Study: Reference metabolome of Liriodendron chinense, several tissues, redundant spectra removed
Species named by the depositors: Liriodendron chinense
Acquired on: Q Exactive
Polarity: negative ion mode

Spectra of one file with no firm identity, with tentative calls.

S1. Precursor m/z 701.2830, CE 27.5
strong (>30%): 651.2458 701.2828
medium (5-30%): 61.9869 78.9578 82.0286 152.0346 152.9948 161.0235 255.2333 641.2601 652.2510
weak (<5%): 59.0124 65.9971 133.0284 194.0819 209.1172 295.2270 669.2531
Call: Formula: undetermined. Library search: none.

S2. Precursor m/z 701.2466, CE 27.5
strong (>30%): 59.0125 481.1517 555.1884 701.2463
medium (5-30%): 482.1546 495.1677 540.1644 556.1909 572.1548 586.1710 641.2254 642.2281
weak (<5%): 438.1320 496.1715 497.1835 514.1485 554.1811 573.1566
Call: Losses from the precursor: C2H4O2 to 641.2254, C6H10O4 to 555.1884. Ranked ion formulas (unconfirmed): C34H39F2N4O8S- (100% of fragment height). Top candidate: [M-H]- of C34H40F2N4O8S. Assuming C34H39F2N4O8S-: fragment formulas: 641.2254 C32H35F2N4O6S-, 572.1548 C32H27FNO6S-. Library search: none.

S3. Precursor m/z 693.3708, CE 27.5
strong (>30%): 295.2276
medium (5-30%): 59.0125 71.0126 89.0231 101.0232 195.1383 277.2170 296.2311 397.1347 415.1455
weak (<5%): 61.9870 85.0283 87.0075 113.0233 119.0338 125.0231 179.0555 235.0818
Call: Tentative composition C33H57O15-. (p = 0.86).
Peak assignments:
  195.1383: C12H19O2-
  277.2170: C18H29O2-
  295.2276: C18H31O3-
  397.1347: C15H25O12-
  415.1455: C15H27O13-

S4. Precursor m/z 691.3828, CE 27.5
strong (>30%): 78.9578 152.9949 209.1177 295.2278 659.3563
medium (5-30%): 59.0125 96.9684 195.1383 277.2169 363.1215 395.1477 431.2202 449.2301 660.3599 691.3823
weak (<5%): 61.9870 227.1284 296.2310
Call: Composition C34H60O12P-; not identified further.

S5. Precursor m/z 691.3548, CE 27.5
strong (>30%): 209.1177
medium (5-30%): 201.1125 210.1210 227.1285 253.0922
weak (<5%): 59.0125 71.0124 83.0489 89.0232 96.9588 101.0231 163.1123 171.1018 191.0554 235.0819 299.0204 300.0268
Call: Tentative composition C33H55O15-. (p = 0.51).
Peak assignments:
  201.1125: C10H17O4-
  209.1177: C12H17O3-
  227.1285: C12H19O4-
  253.0922: C9H17O8-

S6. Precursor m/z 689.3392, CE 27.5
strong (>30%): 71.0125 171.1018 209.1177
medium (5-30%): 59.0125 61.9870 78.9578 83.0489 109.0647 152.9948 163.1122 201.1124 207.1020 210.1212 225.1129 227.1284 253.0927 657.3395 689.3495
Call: Tentative composition C33H53O15-. (p = 0.59).
Peak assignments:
  163.1122: C11H15O-
  207.1020: C12H15O3-
  209.1177: C12H17O3-
  225.1129: C12H17O4-
  227.1284: C12H19O4-
  253.0927: C9H17O8-

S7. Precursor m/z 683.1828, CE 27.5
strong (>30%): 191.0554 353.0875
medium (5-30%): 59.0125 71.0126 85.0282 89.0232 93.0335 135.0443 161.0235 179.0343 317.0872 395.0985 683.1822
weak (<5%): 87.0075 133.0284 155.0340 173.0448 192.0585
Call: C30H35O18-; most likely C30H36O18 as [M-H]-. No structure assigned. (p = 0.86).
Peak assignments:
  173.0448: C7H9O5-
  179.0343: C9H7O4-
  191.0554: C7H11O6-
  317.0872: C13H17O9-
  353.0875: C16H17O9-
  395.0985: C18H19O10-
  683.1822: precursor

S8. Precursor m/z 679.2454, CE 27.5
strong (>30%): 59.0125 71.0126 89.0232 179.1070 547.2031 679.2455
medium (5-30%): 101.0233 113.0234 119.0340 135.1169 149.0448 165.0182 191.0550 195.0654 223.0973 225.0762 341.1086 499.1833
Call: Losses from the precursor: C5H8O4 to 547.2031, C6H12O6 to 499.1833. Formula: undetermined. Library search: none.

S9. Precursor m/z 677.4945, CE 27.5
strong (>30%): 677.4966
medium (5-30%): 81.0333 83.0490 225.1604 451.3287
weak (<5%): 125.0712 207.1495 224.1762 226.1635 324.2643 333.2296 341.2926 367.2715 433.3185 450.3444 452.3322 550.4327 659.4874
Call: Tentative composition C36H65N6O6-. (p = 0.81).
Peak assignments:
  81.0333: C3H3N3-•
  224.1762: C12H22N3O-
  225.1604: C12H21N2O2-
  341.2926: C18H37N4O2-
  367.2715: C19H35N4O3-
  433.3185: C24H41N4O3-
  450.3444: C24H44N5O3-
  451.3287: C24H43N4O4-
  659.4874: C36H63N6O5- (loss of H2O)
  677.4966: precursor

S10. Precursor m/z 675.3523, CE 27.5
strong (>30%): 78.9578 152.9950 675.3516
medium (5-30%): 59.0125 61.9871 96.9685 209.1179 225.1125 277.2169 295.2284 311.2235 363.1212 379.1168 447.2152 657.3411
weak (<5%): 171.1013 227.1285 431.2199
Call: Composition C33H56O12P-; not identified further.

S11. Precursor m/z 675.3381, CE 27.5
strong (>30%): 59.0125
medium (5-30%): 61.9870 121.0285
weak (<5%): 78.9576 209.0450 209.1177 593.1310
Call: Tentative composition C36H51O12-.

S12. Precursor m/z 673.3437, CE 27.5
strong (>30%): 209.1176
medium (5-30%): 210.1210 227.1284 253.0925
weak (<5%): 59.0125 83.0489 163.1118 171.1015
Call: Likely the lipid MGDG 24:4;O4 (C33H54O14, [M-H]-). (p = 0.75).
Peak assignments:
  209.1176: C12H17O3-
  227.1284: C12H19O4-
  253.0925: C9H17O8-

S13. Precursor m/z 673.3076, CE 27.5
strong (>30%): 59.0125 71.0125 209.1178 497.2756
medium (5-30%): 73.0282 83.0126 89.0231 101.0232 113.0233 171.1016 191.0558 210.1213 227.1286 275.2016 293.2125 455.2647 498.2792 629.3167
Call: Tentative composition C32H49O15-. (p = 0.77).
Peak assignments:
  191.0558: C7H11O6-
  209.1178: C12H17O3-
  227.1286: C12H19O4-
  275.2016: C18H27O2-
  293.2125: C18H29O3-
  455.2647: C24H39O8-
  497.2756: C26H41O9-
  629.3167: C31H49O13- (loss of CO2)

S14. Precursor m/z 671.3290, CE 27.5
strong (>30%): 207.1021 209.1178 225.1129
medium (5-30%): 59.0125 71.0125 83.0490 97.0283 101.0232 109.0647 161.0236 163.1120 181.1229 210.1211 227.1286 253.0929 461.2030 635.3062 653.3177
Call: C33H51O14-; most likely C33H52O14 as [M-H]-. No structure assigned. (p = 0.81).
Peak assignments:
  163.1120: C11H15O-
  181.1229: C11H17O2-
  207.1021: C12H15O3-
  209.1178: C12H17O3-
  225.1129: C12H17O4-
  227.1286: C12H19O4-
  253.0929: C9H17O8-
  461.2030: C21H33O11-
  635.3062: C33H47O12- (loss of 2 H2O)
  653.3177: C33H49O13- (loss of H2O)

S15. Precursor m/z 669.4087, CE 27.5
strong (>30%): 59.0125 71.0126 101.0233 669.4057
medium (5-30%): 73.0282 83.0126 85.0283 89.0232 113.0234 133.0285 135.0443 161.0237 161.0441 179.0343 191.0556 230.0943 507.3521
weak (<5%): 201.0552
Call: Ranked ion formulas (unconfirmed): C33H57N4O10- (96% of fragment height). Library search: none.

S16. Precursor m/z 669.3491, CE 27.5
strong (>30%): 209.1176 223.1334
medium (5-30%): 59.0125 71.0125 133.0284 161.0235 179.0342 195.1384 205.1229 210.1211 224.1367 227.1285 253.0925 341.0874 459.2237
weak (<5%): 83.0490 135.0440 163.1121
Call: Tentative composition C34H53O13-. (p = 0.56).
Peak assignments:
  179.0342: C9H7O4-
  195.1384: C12H19O2-
  205.1229: C13H17O2-
  209.1176: C12H17O3-
  223.1334: C13H19O3-
  227.1285: C12H19O4-
  253.0925: C9H17O8-
  341.0874: C15H17O9-
  459.2237: C22H35O10-

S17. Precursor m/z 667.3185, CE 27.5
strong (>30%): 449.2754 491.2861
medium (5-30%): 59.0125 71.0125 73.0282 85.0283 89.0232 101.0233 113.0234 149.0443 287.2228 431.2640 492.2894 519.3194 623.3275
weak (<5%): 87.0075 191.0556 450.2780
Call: C30H51O16-; most likely C30H52O16 as [M-H]-. No structure assigned. (p = 0.82).
Peak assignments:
  191.0556: C7H11O6-
  287.2228: C16H31O4-
  449.2754: C22H41O9-
  491.2861: C24H43O10-
  519.3194: C26H47O10-
  623.3275: C29H51O14- (loss of CO2)

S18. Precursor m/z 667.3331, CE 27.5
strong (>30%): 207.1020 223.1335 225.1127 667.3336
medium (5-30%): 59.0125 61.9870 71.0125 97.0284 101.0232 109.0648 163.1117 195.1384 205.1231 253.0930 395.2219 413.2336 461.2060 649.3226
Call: Tentative composition C34H51O13-. (p = 0.85).
Peak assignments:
  195.1384: C12H19O2-
  205.1231: C13H17O2-
  207.1020: C12H15O3-
  223.1335: C13H19O3-
  225.1127: C12H17O4-
  253.0930: C9H17O8-
  413.2336: C25H33O5-
  649.3226: C34H49O12- (loss of H2O)
  667.3336: precursor

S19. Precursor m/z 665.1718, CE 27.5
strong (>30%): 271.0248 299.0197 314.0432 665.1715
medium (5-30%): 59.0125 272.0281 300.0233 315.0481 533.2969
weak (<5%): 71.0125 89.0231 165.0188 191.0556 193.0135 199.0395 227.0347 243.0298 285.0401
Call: Tentatively COc1cc(-c2oc3cc(O)cc(O)c3c(=O)c2OC2OC(COC3OC(C)C(O)C(O)C3O)C(O)C(O)C2OC(C)=O)ccc1O or a related isomer (C30H34O17, [M-H]-). Class: Flavonoids. (p = 0.52).
Peak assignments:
  165.0188: C8H5O4-
  243.0298: C13H7O5-
  314.0432: C16H10O7-•
  665.1715: precursor
Candidates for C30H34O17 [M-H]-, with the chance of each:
  COc1cc(-c2oc3cc(O)cc(O)c3c(=O)c2OC2OC(COC3OC(C)C(O)C(O)C3O)C(O)C(O)C2OC(C)=O)ccc1O, p=0.12
  not listed, p=0.88

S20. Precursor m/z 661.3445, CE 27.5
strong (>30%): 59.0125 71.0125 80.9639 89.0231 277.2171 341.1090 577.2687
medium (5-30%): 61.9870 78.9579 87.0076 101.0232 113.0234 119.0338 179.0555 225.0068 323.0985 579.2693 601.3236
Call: Tentative composition C32H53O14-. The call may need more than this one scan.

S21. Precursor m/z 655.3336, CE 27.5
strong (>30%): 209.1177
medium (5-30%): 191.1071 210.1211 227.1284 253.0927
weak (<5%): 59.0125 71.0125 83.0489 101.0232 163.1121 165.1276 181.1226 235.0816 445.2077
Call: C33H51O13-; most likely C33H52O13 as [M-H]-. No structure assigned. (p = 0.75).
Peak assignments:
  191.1071: C12H15O2-
  209.1177: C12H17O3-
  227.1284: C12H19O4-
  253.0927: C9H17O8-
  445.2077: C21H33O10-

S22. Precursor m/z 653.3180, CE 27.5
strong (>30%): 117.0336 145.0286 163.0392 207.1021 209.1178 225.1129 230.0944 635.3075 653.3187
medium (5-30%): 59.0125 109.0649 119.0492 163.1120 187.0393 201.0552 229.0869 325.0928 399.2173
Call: Tentative composition C33H49O13-. (p = 0.58).
Peak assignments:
  187.0393: C11H7O3-
  201.0552: C12H9O3-
  207.1021: C12H15O3-
  209.1178: C12H17O3-
  225.1129: C12H17O4-
  229.0869: C14H13O3-
  230.0944: C14H14O3-•
  325.0928: C15H17O8-
  399.2173: C24H31O5-
  635.3075: C33H47O12- (loss of H2O)
  653.3187: precursor

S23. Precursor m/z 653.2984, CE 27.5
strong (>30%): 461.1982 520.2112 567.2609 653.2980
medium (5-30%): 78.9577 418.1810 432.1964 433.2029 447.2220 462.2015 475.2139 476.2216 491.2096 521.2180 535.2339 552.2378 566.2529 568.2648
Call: Tentative composition C37H41N4O7-. (p = 0.50).
Peak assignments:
  418.1810: C29H24NO2-
  432.1964: C30H26NO2-
  491.2096: C30H27N4O3-
  520.2112: C31H28N4O4-•
  552.2378: C32H32N4O5-•
  566.2529: C33H34N4O5-•
  567.2609: C33H35N4O5- (loss of C4H6O2)
  653.2980: precursor

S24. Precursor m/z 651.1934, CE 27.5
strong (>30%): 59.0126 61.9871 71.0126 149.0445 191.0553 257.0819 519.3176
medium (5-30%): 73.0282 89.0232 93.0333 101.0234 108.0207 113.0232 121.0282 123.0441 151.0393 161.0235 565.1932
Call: Losses from the precursor: C3H2O3 to 565.1932. Low-mass fragments fit 108.0207 C4H2N3O-. Formula: undetermined. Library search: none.

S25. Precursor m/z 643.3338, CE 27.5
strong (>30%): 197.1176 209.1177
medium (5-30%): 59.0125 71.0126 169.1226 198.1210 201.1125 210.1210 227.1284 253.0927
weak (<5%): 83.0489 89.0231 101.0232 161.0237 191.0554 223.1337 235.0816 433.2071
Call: C32H51O13-; most likely C32H52O13 as [M-H]-. No structure assigned. (p = 0.71).
Peak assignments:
  169.1226: C10H17O2-
  191.0554: C7H11O6-
  197.1176: C11H17O3-
  201.1125: C10H17O4-
  209.1177: C12H17O3-
  223.1337: C13H19O3-
  227.1284: C12H19O4-
  235.0816: C9H15O7-
  253.0927: C9H17O8-
